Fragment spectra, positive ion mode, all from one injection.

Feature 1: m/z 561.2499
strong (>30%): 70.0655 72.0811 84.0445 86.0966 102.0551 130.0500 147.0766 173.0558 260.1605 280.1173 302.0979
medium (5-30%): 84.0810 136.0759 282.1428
[M+H]+ of C22H36N6O11; a weak lead is CC(C)CC(NC(=O)C(CCC(=O)O)NC(=O)CNC(=O)C(N)CCC(=O)O)C(=O)NC(CC(=O)O)C(N)=O or something close to it. Estimated probability 0.50. RT = 0.7 min

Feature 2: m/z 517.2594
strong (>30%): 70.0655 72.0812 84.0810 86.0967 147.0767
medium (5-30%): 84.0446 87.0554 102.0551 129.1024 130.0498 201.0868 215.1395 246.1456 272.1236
Fragments with one fitting formula: 86.0967 C5H12N+, 72.0812 C4H10N+, 70.0655 C4H8N+. Often a marker: 86.0967 (leucine or isoleucine immonium), 70.0655 (proline immonium); isomers are possible. No formula scored well. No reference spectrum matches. RT = 0.7 min

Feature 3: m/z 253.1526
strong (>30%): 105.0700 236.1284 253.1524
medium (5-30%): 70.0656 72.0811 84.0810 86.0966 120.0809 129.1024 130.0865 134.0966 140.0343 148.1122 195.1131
C11H22N2NaO3+; most likely C11H22N2O3 as [M+Na]+. No structure assigned. Likely class: Carboxylic acids and derivatives. This scan alone may not settle the call. Estimated probability 0.86. RT = 0.7 min

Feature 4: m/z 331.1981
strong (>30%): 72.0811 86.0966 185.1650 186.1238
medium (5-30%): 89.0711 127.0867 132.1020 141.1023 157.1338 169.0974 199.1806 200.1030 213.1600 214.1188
[M+H]+ of C14H26N4O5; a weak lead is Asn-Val-Val, CC(C)C(NC(=O)C(NC(=O)C(N)CC(N)=O)C(C)C)C(=O)O or something close to it. Likely class: Polypeptides. Estimated probability 0.52. RT = 0.8 min.
Possible structures for C14H26N4O5 [M+H]+ (probability): Asn-Val-Val, CC(C)C(NC(=O)C(NC(=O)C(N)CC(N)=O)C(C)C)C(=O)O 37% | something else 63%

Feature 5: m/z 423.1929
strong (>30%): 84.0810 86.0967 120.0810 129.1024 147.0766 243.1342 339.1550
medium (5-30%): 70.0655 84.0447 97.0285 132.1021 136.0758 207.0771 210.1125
Fragments with one fitting formula: 147.0766 C5H11N2O3+, 86.0967 C5H12N+, 84.0810 C5H10N+. Often a marker: 86.0967 (leucine or isoleucine immonium), 84.0810 (lysine or pipecolate immonium); isomers are possible. No formula scored well. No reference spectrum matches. RT = 0.8 min

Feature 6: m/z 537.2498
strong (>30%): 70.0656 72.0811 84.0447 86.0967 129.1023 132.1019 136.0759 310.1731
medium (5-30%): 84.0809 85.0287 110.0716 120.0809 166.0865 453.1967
Fragments with one fitting formula: 86.0967 C5H12N+, 72.0811 C4H10N+, 70.0656 C4H8N+. Often a marker: 86.0967 (leucine or isoleucine immonium), 70.0656 (proline immonium); isomers are possible. No formula scored well. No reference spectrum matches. RT = 1.0 min

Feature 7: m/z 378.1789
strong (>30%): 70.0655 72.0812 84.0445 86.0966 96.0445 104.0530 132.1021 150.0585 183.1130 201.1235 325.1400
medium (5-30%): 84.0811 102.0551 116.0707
Fragments with one fitting formula: 86.0966 C5H12N+, 72.0812 C4H10N+, 70.0655 C4H8N+. Often a marker: 86.0966 (leucine or isoleucine immonium), 70.0655 (proline immonium); isomers are possible. No formula scored well. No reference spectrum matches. RT = 1.0 min

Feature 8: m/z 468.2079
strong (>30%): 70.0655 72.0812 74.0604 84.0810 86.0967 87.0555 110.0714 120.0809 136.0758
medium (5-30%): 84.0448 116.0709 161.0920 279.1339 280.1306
Best ion formula, uncertain: C20H30N5O8+. Estimated probability 0.52. RT = 1.1 min

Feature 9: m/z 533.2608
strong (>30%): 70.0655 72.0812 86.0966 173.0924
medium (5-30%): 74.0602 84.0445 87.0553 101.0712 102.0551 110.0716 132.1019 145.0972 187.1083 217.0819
Fragments with one fitting formula: 86.0966 C5H12N+, 72.0812 C4H10N+, 70.0655 C4H8N+. Often a marker: 86.0966 (leucine or isoleucine immonium), 70.0655 (proline immonium); isomers are possible. No formula scored well. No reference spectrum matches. RT = 1.1 min

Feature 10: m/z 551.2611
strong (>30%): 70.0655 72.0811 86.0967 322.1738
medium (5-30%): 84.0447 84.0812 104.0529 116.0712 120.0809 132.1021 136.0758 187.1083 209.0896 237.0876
Best ion formula, uncertain: C28H35N6O6+. Another ion of the same compound would help confirm this. Estimated probability 0.61. RT = 1.2 min

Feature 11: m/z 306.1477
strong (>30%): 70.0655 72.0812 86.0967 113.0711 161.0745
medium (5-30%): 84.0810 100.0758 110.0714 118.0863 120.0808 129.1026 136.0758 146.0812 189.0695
[M+H]+ of C12H23N3O4S; a weak lead is Gly-Met-Val, CSCCC(NC(=O)CN)C(=O)NC(C(=O)O)C(C)C or something close to it. Likely class: Carboxylic acids and derivatives. Estimated probability 0.55. RT = 1.2 min.
Possible structures for C12H23N3O4S [M+H]+ (probability): Gly-Met-Val, CSCCC(NC(=O)CN)C(=O)NC(C(=O)O)C(C)C 55% | something else 45%

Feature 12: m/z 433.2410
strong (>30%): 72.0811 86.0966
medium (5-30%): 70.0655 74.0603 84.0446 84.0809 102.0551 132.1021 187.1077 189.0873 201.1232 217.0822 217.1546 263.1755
Fragments with one fitting formula: 86.0966 C5H12N+, 72.0811 C4H10N+, 70.0655 C4H8N+. Often a marker: 86.0966 (leucine or isoleucine immonium), 70.0655 (proline immonium); isomers are possible. No formula scored well. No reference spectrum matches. RT = 1.2 min

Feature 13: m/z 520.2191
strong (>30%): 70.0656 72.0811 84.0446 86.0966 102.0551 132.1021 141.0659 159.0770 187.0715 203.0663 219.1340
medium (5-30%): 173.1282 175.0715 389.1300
Fragments with one fitting formula: 141.0659 C6H9N2O2+, 86.0966 C5H12N+, 70.0656 C4H8N+. Often a marker: 86.0966 (leucine or isoleucine immonium), 70.0656 (proline immonium); isomers are possible. No formula scored well. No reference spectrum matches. RT = 1.2 min

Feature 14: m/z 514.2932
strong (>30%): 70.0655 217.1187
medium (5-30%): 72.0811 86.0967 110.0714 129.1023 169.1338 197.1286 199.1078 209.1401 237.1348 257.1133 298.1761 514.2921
Fragments with one fitting formula: 86.0967 C5H12N+, 72.0811 C4H10N+, 70.0655 C4H8N+. Often a marker: 70.0655 (proline immonium); isomers are possible. No formula scored well. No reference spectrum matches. RT = 1.3 min

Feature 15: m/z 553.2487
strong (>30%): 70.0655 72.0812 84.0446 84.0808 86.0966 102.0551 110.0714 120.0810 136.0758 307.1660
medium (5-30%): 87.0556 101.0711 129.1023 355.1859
Fragments with one fitting formula: 86.0966 C5H12N+, 72.0812 C4H10N+, 70.0655 C4H8N+. Often a marker: 86.0966 (leucine or isoleucine immonium), 70.0655 (proline immonium); isomers are possible. No formula scored well. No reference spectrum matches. RT = 1.3 min

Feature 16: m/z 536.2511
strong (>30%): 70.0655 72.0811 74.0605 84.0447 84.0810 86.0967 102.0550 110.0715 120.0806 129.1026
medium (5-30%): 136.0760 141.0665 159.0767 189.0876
Fragments with one fitting formula: 86.0967 C5H12N+, 72.0811 C4H10N+, 70.0655 C4H8N+. Often a marker: 86.0967 (leucine or isoleucine immonium), 70.0655 (proline immonium); isomers are possible. No formula scored well. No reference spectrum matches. RT = 1.4 min

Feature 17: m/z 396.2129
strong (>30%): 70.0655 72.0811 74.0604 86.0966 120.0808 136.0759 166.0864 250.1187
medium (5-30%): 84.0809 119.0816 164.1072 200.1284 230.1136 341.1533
Best ion formula, uncertain: C19H30N3O6+. Estimated probability 0.53. RT = 1.4 min.
Possible structures for C19H29N3O6 [M+H]+ (probability): Leu-Thr-Tyr, CC(C)CC(N)C(=O)NC(C(=O)NC(Cc1ccc(O)cc1)C(=O)O)C(C)O 14% | Leu-Tyr-Thr, CC(C)CC(N)C(=O)NC(Cc1ccc(O)cc1)C(=O)NC(C(=O)O)C(C)O 8% | Tyr-Leu-Thr, CC(C)CC(NC(=O)C(N)Cc1ccc(O)cc1)C(=O)NC(C(=O)O)C(C)O 5% | Ile-Thr-Tyr, CCC(C)C(N)C(=O)NC(C(=O)NC(Cc1ccc(O)cc1)C(=O)O)C(C)O 4% | Ile-Tyr-Thr, CCC(C)C(N)C(=O)NC(Cc1ccc(O)cc1)C(=O)NC(C(=O)O)C(C)O 3% | something else 66%

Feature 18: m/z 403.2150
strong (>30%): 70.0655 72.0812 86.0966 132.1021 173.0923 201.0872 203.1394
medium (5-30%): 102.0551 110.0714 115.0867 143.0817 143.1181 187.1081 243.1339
Fragments with one fitting formula: 86.0966 C5H12N+, 72.0812 C4H10N+, 70.0655 C4H8N+. Often a marker: 86.0966 (leucine or isoleucine immonium), 70.0655 (proline immonium); isomers are possible. No formula scored well. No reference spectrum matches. RT = 1.4 min

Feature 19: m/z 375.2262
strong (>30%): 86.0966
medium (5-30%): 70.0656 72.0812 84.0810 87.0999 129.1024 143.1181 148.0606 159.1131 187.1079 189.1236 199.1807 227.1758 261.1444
Fragments with one fitting formula: 86.0966 C5H12N+, 84.0810 C5H10N+, 72.0812 C4H10N+. Often a marker: 86.0966 (leucine or isoleucine immonium); isomers are possible. Formula candidates: C21H31N2O4+, score 0.09. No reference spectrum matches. RT = 1.4 min

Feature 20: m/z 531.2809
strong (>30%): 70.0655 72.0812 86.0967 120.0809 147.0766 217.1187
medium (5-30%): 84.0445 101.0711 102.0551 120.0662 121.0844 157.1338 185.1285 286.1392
Fragments with one fitting formula: 86.0967 C5H12N+, 72.0812 C4H10N+, 70.0655 C4H8N+. Often a marker: 86.0967 (leucine or isoleucine immonium), 70.0655 (proline immonium); isomers are possible. No formula scored well. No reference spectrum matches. RT = 1.4 min

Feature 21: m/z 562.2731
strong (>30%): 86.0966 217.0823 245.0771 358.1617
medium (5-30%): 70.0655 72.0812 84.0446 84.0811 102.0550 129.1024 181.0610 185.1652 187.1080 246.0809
Best ion formula, uncertain: C23H40N5O11+. This scan alone may not settle the call. Estimated probability 0.69. RT = 1.5 min

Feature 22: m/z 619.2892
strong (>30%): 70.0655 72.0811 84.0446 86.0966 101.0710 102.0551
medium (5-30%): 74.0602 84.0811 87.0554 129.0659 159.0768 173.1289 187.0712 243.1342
Fragments with one fitting formula: 86.0966 C5H12N+, 72.0811 C4H10N+, 70.0655 C4H8N+. Often a marker: 86.0966 (leucine or isoleucine immonium), 70.0655 (proline immonium); isomers are possible. No formula scored well. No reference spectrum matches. RT = 1.5 min

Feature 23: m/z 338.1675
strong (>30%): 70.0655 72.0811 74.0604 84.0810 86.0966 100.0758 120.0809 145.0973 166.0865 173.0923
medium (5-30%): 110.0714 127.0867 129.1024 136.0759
Fragments with one fitting formula: 145.0973 C6H13N2O2+, 86.0966 C5H12N+, 74.0604 C3H8NO+. Often a marker: 86.0966 (leucine or isoleucine immonium); isomers are possible. No formula scored well. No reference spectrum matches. RT = 1.5 min

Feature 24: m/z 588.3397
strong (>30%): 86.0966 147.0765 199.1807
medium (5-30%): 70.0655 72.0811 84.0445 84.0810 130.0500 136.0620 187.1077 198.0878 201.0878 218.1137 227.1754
C25H46N7O9+; most likely C25H45N7O9 as [M+H]+. No structure assigned. Estimated probability 0.88. RT = 1.5 min

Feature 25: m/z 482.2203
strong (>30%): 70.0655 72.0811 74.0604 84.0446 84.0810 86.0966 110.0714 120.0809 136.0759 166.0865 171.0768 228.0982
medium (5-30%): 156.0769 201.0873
Best ion formula, uncertain: C19H33N5NaO8+. Another ion of the same compound would help confirm this. Estimated probability 0.70. RT = 1.5 min

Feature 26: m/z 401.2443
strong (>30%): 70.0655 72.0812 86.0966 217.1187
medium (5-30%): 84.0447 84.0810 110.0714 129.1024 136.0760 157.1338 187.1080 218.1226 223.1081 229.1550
Fragments with one fitting formula: 86.0966 C5H12N+, 72.0812 C4H10N+, 70.0655 C4H8N+. Often a marker: 86.0966 (leucine or isoleucine immonium), 70.0655 (proline immonium); isomers are possible. Formula candidates: C23H33N2O4+, score 0.30. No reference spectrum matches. RT = 1.5 min

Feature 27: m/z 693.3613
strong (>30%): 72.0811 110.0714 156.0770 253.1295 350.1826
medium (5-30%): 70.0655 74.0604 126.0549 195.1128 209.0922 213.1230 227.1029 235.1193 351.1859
Best ion formula, uncertain: C31H49N8O10+. This scan alone may not settle the call. Estimated probability 0.64. RT = 1.6 min.
Possible structures for C31H48N8O10 [M+H]+ (probability): CC(=O)NC(C(=O)NC(C(=O)NC(C(=O)N1CCCC1C(=O)N1CCCC1C(=O)NC(Cc1cnc[nH]1)C(=O)O)C(C)C)C(C)O)C(C)O (in silico) 10% | something else 90%

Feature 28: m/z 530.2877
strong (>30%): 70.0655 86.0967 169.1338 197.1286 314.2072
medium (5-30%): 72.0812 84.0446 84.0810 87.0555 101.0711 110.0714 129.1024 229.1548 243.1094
Fragments with one fitting formula: 86.0967 C5H12N+, 72.0812 C4H10N+, 70.0655 C4H8N+. Often a marker: 86.0967 (leucine or isoleucine immonium), 70.0655 (proline immonium); isomers are possible. No formula scored well. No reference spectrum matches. RT = 1.8 min

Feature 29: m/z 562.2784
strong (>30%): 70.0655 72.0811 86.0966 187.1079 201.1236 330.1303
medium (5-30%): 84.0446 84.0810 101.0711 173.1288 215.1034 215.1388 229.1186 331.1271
Fragments with one fitting formula: 86.0966 C5H12N+, 72.0811 C4H10N+, 70.0655 C4H8N+. Often a marker: 86.0966 (leucine or isoleucine immonium), 70.0655 (proline immonium); isomers are possible. No formula scored well. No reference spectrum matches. RT = 1.8 min

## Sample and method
Source: Mus musculus
Mass spectrometer: QExactive
Preparation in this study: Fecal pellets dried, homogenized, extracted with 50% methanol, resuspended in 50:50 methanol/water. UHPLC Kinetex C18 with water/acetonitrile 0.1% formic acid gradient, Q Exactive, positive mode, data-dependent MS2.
Strain: DBA/2J
Time: 2 weeks
Material: feces
Dataset: Mouse Paroxetine administration
Tags: fecal metabolome, paroxetine, mouse
